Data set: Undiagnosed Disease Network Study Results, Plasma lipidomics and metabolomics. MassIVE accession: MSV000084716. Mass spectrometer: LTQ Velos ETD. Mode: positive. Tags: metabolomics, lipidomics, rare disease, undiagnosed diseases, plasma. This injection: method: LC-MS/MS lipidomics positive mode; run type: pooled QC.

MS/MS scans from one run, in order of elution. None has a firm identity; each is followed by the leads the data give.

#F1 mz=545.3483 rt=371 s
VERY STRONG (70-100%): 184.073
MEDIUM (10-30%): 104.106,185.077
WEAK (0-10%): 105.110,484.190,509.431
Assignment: Tentative composition C31H50N2O4P+. Another ion of the same compound would help confirm this. Confidence 0.53.
Assigned peaks: 104.106 C5H14NO+ | 184.073 C5H15NO4P+

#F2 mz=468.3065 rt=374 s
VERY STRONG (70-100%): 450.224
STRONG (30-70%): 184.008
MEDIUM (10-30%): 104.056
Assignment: Tentative composition C22H47NO7P+. This scan alone may not settle the call. Much of the strong signal is not assigned to this ion.

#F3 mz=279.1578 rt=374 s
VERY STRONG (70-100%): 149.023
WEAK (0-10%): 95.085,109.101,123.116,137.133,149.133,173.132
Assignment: Tentatively Dibutyl phthalate, CCCCOC(=O)c1ccccc1C(=O)OCCCC or a related isomer (C16H22O4, [M+H]+). Class: Benzene and substituted derivatives. Confidence 0.51.
Chance of each structure for C16H22O4 [M+H]+: Dibutyl phthalate, CCCCOC(=O)c1ccccc1C(=O)OCCCC, p=0.51 | Diisobutyl phthalate, CC(C)COC(=O)c1ccccc1C(=O)OCC(C)C, p=0.07 | MEHP, CCCCC(CC)COC(=O)c1ccccc1C(=O)O, p=0.05 | not listed, p=0.37
Assigned peaks: 95.085 C7H11+ | 109.101 C8H13+ | 123.116 C9H15+ | 149.023 C8H5O3+
